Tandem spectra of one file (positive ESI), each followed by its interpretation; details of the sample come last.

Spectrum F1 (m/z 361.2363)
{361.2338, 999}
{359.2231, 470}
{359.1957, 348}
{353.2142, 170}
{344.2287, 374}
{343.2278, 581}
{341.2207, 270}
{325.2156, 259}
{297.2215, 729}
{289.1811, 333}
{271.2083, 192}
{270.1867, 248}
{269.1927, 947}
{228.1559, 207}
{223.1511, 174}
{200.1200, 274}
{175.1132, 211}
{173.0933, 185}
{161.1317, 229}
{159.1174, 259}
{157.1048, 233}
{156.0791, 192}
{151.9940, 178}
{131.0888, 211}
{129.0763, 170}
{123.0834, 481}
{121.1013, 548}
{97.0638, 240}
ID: Losses from the precursor: 2 H2O to 325.2156. Small ions: 121.1013 C9H13+. Elutes at 3.2 min.

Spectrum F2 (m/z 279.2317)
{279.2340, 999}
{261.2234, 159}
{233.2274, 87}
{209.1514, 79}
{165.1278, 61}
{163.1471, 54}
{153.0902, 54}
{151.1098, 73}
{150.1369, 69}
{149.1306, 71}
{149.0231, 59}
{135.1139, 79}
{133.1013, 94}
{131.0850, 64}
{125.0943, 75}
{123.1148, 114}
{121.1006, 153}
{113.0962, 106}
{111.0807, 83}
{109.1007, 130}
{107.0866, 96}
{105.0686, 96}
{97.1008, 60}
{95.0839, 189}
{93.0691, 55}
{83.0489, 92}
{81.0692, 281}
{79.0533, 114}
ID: Small ions: 133.1013 C10H13+, 121.1006 C9H13+, 113.0962 C7H13O+, 111.0807 C7H11O+, 109.1007 C8H13+, 97.1008 C7H13+, 83.0489 C5H7O+, 81.0692 C6H9+. Elutes at 3.4 min.

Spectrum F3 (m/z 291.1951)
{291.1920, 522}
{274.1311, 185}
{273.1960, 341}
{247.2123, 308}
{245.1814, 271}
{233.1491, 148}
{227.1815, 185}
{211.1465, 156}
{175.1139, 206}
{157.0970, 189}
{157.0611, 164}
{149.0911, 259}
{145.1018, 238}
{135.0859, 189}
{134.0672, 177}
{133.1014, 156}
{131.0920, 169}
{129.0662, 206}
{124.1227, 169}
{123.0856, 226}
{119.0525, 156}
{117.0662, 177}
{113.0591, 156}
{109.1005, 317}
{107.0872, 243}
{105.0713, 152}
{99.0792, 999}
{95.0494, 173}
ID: Small ions: 133.1014 C10H13+, 109.1005 C8H13+, 95.0494 C6H7O+. Elutes at 3.5 min.

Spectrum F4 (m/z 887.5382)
{885.3708, 98}
{575.4337, 89}
{427.3898, 78}
{427.1449, 156} C16H27O13+
{425.3755, 158}
{313.1108, 123}
{296.1046, 184}
{295.1023, 999} C11H19O9+
{277.0901, 222}
{265.0885, 325}
{260.0816, 79}
{259.0811, 817} C11H15O7+
{242.0731, 78}
{241.0740, 82}
{229.0690, 282}
{217.1946, 128} C16H25+
{211.0635, 111}
{203.1755, 78}
{163.0589, 246}
{145.0496, 201} C6H9O4+
{135.1214, 90}
{134.0530, 113}
{133.0487, 521} C5H9O4+
{123.1151, 83}
{119.0843, 78}
{115.0382, 311} C5H7O3+
{97.0293, 248}
{85.0272, 203}
ID: Tentative composition C46H79O16+. Elutes at 3.5 min.

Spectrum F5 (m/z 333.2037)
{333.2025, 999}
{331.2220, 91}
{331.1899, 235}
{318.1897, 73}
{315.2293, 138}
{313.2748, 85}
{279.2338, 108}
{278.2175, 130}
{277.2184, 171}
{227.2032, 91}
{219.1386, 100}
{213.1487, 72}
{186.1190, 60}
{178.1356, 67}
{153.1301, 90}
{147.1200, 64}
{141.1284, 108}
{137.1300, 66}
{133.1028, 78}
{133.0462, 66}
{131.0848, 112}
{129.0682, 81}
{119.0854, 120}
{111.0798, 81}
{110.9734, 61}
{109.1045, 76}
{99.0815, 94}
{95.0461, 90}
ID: Tentative composition C18H30NaO4+. Another ion of the same compound would help confirm this. Elutes at 3.5 min.

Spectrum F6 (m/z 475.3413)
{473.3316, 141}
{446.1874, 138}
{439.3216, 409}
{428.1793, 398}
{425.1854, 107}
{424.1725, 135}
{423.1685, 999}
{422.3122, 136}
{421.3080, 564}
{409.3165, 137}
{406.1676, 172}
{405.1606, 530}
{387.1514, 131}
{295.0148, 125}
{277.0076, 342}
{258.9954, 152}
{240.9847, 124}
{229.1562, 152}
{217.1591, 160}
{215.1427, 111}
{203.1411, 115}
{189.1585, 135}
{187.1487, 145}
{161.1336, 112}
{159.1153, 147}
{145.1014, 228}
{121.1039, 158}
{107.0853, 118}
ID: Tentative composition C29H47O5+. Some main peaks are unassigned, so the spectrum may be mixed. Elutes at 3.5 min.

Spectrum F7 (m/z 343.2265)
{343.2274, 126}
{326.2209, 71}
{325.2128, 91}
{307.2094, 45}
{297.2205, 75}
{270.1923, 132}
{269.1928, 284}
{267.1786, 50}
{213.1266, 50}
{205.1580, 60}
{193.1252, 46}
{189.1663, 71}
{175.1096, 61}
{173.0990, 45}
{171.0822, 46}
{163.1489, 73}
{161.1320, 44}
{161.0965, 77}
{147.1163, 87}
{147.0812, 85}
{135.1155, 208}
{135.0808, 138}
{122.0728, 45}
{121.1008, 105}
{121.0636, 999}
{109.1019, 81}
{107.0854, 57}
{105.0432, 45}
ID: Composition C22H31O3+; not identified further. A better scan would help confirm this. Elutes at 3.7 min.

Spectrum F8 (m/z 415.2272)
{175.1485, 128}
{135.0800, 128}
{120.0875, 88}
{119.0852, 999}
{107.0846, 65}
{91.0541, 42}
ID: Small ions: 135.0800 C9H11O+, 119.0852 C9H11+. Elutes at 3.7 min.

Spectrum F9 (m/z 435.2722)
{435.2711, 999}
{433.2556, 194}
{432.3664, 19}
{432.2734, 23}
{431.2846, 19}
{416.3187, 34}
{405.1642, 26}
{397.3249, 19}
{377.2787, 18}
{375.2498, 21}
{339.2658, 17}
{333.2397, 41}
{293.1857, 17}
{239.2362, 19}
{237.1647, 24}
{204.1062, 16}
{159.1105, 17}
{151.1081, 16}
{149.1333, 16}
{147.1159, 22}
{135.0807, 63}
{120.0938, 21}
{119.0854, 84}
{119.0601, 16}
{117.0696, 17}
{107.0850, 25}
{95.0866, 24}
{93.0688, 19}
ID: Tentative composition C23H40NaO6+. Elutes at 3.7 min.

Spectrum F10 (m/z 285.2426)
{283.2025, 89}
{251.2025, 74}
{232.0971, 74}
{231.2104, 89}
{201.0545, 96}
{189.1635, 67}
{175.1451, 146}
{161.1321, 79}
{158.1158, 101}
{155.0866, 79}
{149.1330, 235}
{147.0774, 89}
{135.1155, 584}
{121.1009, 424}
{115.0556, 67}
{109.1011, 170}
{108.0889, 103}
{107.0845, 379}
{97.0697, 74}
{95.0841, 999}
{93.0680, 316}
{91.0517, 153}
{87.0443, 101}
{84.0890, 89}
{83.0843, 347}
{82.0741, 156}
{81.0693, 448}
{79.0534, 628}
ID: Composition C17H33O3+; not identified further. A better scan would help confirm this. Elutes at 3.8 min.

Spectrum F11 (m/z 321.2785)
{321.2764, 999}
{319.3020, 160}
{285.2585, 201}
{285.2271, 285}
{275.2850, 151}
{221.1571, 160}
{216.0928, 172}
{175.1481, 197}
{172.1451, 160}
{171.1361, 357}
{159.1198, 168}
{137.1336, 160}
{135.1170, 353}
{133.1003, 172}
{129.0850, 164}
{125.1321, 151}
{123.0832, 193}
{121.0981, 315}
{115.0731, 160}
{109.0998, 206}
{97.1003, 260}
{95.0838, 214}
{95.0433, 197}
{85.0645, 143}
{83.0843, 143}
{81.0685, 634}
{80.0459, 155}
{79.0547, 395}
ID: Small ions: 135.1170 C10H15+, 125.1321 C9H17+, 85.0645 C5H9O+. Elutes at 3.8 min.

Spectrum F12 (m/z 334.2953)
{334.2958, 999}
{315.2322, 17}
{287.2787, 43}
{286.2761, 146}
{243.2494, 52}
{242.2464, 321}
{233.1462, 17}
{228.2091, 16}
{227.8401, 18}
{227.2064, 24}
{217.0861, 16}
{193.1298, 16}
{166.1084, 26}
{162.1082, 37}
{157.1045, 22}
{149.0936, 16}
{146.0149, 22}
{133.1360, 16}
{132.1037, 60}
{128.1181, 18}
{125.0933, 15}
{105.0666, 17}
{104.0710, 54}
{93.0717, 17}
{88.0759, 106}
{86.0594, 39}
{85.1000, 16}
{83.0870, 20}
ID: Tentative composition C18H40NO4+. A better scan would help confirm this. Elutes at 3.8 min.

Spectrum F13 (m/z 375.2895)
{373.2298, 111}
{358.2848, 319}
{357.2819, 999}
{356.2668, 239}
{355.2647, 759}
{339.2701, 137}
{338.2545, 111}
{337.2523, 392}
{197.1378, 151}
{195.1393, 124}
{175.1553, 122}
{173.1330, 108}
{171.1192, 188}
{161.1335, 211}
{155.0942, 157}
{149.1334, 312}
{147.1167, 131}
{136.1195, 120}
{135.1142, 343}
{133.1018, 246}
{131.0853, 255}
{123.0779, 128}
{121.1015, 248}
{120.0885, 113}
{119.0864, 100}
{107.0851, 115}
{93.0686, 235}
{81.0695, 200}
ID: Composition C24H39O3+; not identified further. Elutes at 3.9 min.

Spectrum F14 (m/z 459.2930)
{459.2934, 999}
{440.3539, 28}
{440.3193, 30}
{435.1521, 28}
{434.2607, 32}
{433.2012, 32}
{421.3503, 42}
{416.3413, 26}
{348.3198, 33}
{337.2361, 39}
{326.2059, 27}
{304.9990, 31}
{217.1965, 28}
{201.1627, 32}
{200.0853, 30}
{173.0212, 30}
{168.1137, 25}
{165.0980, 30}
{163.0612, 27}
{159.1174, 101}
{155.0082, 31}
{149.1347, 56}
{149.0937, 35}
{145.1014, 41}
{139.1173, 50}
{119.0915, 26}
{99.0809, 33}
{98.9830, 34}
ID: Composition C22H44NaO8+; not identified further. Another ion of the same compound would help confirm this. Elutes at 3.9 min.

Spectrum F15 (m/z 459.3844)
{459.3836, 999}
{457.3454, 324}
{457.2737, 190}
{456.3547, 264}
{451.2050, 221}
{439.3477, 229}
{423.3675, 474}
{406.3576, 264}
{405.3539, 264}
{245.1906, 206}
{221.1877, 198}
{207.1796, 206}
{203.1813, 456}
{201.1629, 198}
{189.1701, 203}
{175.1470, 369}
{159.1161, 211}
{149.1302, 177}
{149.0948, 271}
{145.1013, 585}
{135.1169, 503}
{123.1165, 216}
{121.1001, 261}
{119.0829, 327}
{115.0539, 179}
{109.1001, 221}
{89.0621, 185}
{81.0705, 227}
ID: Composition C30H51O3+; not identified further. Elutes at 4.0 min.

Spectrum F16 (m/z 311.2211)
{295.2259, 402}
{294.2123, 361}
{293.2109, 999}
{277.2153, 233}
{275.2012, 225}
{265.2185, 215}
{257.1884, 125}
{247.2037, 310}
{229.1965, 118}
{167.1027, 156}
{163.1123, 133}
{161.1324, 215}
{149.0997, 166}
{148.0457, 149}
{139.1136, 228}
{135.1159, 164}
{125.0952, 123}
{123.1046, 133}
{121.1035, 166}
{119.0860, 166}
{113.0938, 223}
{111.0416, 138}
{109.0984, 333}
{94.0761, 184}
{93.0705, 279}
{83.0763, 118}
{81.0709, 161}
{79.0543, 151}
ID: Tentative composition C18H31O4+. Elutes at 4.0 min.

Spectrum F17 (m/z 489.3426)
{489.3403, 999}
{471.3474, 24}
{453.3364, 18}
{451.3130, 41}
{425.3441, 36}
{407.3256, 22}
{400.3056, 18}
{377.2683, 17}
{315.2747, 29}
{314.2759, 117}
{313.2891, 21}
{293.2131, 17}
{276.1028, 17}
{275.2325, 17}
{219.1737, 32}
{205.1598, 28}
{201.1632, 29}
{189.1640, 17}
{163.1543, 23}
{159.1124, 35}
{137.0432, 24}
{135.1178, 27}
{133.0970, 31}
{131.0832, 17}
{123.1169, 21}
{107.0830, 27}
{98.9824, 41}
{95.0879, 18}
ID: Small ions: 159.1124 C7H15N2O2+, 133.0970 C5H13N2O2+, 123.1169 C9H15+. Elutes at 4.0 min.

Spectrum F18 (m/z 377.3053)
{375.2494, 999}
{342.2853, 99}
{341.2837, 448} C24H37O+ (loss of 2 H2O)
{323.2906, 52}
{315.2331, 98}
{239.1500, 122}
{203.1821, 61}
{195.1250, 67}
{192.1863, 123}
{191.1797, 590} C14H23+ (loss of C10H18O3)
{189.1621, 67}
{177.1615, 71}
{177.1133, 85}
{151.0996, 77}
{146.0644, 58}
{145.0998, 96}
{143.0890, 51}
{141.0687, 49}
{135.1160, 184} C10H15+
{133.0844, 185}
{121.1003, 138} C9H13+
{119.0850, 65} C9H11+
{113.0971, 84}
{108.0914, 74}
{95.0859, 73} C7H11+
{91.0514, 58}
{89.0587, 329}
{85.1003, 73} C6H13+
ID: Ion C24H41O3+, likely [M+H]+ of C24H40O3; structure open. Elutes at 4.1 min.
Ranked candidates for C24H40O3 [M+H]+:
- 4% Lithocholic acid, CC(CCC(=O)O)C1CCC2C3CCC4CC(O)CCC4(C)C3CCC12C
- 3% CC(=O)OC1CCC2(C)C(CCC3(C)C2CCC2C(O)CCC23C)C1(C)C
- 3% CC(CCC(=O)O)C1CCC2C3CCC4CCCCC4(C)C3C(O)CC12C
- 90% not listed

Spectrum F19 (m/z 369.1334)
{369.1325, 280} C21H21O6+ precursor
{367.2279, 45}
{286.1122, 121}
{285.1132, 532}
{259.0997, 91}
{253.0805, 42}
{245.0793, 128}
{225.0884, 44}
{219.0682, 141}
{193.0681, 44}
{189.1617, 56}
{178.0578, 63}
{177.0548, 999} C10H9O3+ feruloyl acylium
{175.0755, 130} C11H11O2+ (loss of C10H10O4)
{165.0670, 74}
{161.0602, 149} C10H9O2+
{151.0747, 146} C9H11O2+ (*C=Cc1ccc(O)c(OC)c1)
{151.0380, 55} C8H7O3+
{149.0599, 183} C9H9O2+ (*C=Cc1ccc(O)c(OC)c1)
{145.0281, 373} C9H5O2+
{137.0584, 94}
{121.0633, 93}
{117.0341, 101} C8H5O+
{83.0506, 47}
ID: [M+H]+ of C21H20O6, probably curcumin, COc1cc(C=CC(=O)CC(=O)C=Cc2ccc(O)c(OC)c2)ccc1O. Elutes at 4.1 min.
Ranked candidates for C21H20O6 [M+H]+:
- 84% curcumin, COc1cc(C=CC(=O)CC(=O)C=Cc2ccc(O)c(OC)c2)ccc1O
- 16% not listed

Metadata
Source: Homo sapiens
Instrument: maXis
This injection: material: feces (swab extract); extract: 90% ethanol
Title: AMG 500 09202016
Keywords: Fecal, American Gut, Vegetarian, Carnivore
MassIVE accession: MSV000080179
